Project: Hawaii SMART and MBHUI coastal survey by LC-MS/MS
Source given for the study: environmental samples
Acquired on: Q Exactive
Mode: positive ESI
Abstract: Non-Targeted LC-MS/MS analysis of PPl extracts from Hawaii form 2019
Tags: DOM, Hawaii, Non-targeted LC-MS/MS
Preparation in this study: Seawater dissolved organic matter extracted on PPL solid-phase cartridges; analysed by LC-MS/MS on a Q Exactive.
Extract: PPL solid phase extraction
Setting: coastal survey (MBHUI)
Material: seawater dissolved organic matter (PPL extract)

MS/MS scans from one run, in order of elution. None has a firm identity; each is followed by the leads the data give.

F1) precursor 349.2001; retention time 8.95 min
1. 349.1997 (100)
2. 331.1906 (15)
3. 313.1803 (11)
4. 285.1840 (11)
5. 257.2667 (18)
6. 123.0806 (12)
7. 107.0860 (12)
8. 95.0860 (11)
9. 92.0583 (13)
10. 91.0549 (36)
Neutral losses: H2O to 331.1906, 2 H2O to 313.1803, CH2O2 + H2O to 285.1840. Small ions: 123.0806 C8H11O+, 107.0860 C8H11+, 95.0860 C7H11+, 91.0549 C7H7+. Often a marker: 91.0549 (benzyl or tropylium); isomers are possible.

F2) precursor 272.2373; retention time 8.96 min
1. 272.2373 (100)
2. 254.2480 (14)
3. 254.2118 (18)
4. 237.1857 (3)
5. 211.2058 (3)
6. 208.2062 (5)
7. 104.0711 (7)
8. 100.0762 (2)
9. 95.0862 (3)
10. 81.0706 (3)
Small ions: 95.0862 C7H11+, 81.0706 C6H9+.

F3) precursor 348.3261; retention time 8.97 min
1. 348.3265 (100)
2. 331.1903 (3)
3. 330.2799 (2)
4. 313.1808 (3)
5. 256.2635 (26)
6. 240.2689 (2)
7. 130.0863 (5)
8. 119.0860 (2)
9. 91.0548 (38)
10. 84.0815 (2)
C23H42NO+; most likely C23H42NO as [M]+. No structure assigned. Confidence 0.87.
Peak assignments: 348.3265: C23H42NO+ precursor; 256.2635: C16H34NO+ (loss of C7H8); 240.2689: C16H34N+; 119.0860: C9H11+; 91.0548: C7H7+; 84.0815: C5H10N+
Ranked candidates for C23H42NO [M]+: 0.11 CCCCCCCCCCCCC(O)C[N+](C)(C)Cc1ccccc1 (in silico); 0.89 none of these

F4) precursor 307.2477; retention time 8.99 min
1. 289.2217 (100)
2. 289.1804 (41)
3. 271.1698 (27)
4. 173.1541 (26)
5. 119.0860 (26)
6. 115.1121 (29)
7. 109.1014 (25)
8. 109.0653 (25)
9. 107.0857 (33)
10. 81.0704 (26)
C16H35O5+; most likely C16H34O5 as [M+H]+. No structure assigned. This scan alone may not settle the call. Confidence 0.86.
Peak assignments: 173.1541: C10H21O2+; 119.0860: C9H11+; 115.1121: C7H15O+; 109.1014: C8H13+; 109.0653: C7H9O+; 107.0857: C8H11+; 81.0704: C6H9+
Ranked candidates for C16H34O5 [M+H]+: 0.19 CCCCOCC(C)OCC(C)OCC(C)OCC(C)O; 0.06 2-[2-[2-(2-butoxypropoxy)propoxy]propoxy]propan-1-ol, CCCCOC(C)COC(C)COC(C)COC(C)CO; 0.75 none of these

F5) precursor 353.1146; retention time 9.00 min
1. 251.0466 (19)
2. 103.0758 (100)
C17H22O6P+; most likely C17H21O6P as [M+H]+. No structure assigned. Confidence 0.73.
Peak assignments: 251.0466: C12H12O4P+; 103.0758: C5H11O2+
Ranked candidates for C17H21O6P [M+H]+: 0.18 COCCOCCOP(=O)(Oc1ccccc1)Oc1ccccc1 (in silico); 0.82 none of these

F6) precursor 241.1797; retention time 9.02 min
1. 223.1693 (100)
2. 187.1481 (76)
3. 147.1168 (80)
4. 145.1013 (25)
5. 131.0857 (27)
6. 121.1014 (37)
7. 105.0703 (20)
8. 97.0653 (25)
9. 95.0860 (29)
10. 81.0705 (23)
Tentatively the lipid FA 14:2;O (C14H24O3, [M+H]+). Confidence 0.51.
Peak assignments: 223.1693: C14H23O2+ (loss of H2O); 187.1481: C14H19+ (loss of 3 H2O); 147.1168: C11H15+ (loss of C3H10O3); 145.1013: C11H13+ (loss of C3H12O3); 131.0857: C10H11+; 105.0703: C8H9+; 97.0653: C6H9O+; 95.0860: C7H11+; 81.0705: C6H9+

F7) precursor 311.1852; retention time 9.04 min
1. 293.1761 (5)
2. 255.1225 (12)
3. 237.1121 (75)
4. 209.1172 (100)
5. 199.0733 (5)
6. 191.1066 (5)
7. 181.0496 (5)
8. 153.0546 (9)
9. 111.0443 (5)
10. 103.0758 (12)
C17H27O5+; most likely C17H26O5 as [M+H]+. No structure assigned. Confidence 0.82.
Peak assignments: 293.1761: C17H25O4+ (loss of H2O); 255.1225: C13H19O5+ (loss of C4H8); 237.1121: C13H17O4+ (loss of C4H10O); 209.1172: C12H17O3+; 191.1066: C12H15O2+; 181.0496: C9H9O4+; 153.0546: C8H9O3+; 111.0443: C6H7O2+; 103.0758: C5H11O2+

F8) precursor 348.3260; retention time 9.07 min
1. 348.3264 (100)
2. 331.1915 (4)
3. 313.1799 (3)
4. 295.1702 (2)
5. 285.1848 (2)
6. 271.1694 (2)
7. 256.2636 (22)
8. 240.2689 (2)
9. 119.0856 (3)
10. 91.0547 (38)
C23H42NO+; most likely C23H42NO as [M]+. No structure assigned. Confidence 0.87.
Peak assignments: 348.3264: C23H42NO+ precursor; 256.2636: C16H34NO+ (loss of C7H8); 240.2689: C16H34N+; 119.0856: C9H11+; 91.0547: C7H7+
Ranked candidates for C23H42NO [M]+: 0.11 CCCCCCCCCCCCC(O)C[N+](C)(C)Cc1ccccc1 (in silico); 0.89 none of these

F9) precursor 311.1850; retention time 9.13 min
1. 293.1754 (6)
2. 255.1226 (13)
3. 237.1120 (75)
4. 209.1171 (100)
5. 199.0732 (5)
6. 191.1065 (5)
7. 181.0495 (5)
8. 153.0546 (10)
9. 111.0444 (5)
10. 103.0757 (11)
C17H27O5+; most likely C17H26O5 as [M+H]+. No structure assigned. Confidence 0.83.
Peak assignments: 293.1754: C17H25O4+ (loss of H2O); 255.1226: C13H19O5+ (loss of C4H8); 237.1120: C13H17O4+ (loss of C4H10O); 209.1171: C12H17O3+; 191.1065: C12H15O2+; 181.0495: C9H9O4+; 153.0546: C8H9O3+; 111.0444: C6H7O2+; 103.0757: C5H11O2+

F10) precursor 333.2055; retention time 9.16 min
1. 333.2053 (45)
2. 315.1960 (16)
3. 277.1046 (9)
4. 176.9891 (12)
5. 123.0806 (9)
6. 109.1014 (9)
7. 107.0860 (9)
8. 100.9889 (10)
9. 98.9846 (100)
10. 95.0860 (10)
Ion formula C20H29O4+; adduct and structure open.

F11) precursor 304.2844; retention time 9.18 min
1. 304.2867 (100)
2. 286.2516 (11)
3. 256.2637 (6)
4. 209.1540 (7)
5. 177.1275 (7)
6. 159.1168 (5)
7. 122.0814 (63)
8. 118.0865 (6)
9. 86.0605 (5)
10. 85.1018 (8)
C17H38NO3+; most likely C17H37NO3 as [M+H]+. No structure assigned. Confidence 0.76.
Peak assignments: 304.2867: C17H38NO3+ precursor; 256.2637: C16H34NO+ (loss of CH4O2); 122.0814: C4H12NO3+; 118.0865: C5H12NO2+; 86.0605: C4H8NO+; 85.1018: C6H13+
Ranked candidates for C17H37NO3 [M+H]+: 0.46 N,N-bis(2-hydroxyethyl)tridecan-1-amine oxide, CCCCCCCCCCCCC[N+]([O-])(CCO)CCO; 0.54 none of these

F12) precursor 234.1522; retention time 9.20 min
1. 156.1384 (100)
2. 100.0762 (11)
Best ion formula, uncertain: C11H24NO2S+. Confidence 0.57.
Peak assignments: 156.1384: C9H18NO+ (loss of C2H6OS); 100.0762: C5H10NO+

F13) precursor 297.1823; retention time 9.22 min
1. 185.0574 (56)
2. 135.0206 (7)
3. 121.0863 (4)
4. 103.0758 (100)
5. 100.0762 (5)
Formula candidates: C13H30O5P+ (89% of fragment height). Small ions: 103.0758 C5H11O2+, 100.0762 C5H10NO+.

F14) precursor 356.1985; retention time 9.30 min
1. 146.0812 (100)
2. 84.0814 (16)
Formula candidates: C18H31NO4P+ (89% of fragment height). Small ions: 146.0812 C6H12NO3+, 84.0814 C5H10N+. Often a marker: 84.0814 (lysine or pipecolate immonium); isomers are possible.

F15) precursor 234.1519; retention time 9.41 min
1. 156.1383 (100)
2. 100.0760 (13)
Best ion formula, uncertain: C11H24NO2S+. Confidence 0.57.
Peak assignments: 156.1383: C9H18NO+ (loss of C2H6OS); 100.0760: C5H10NO+
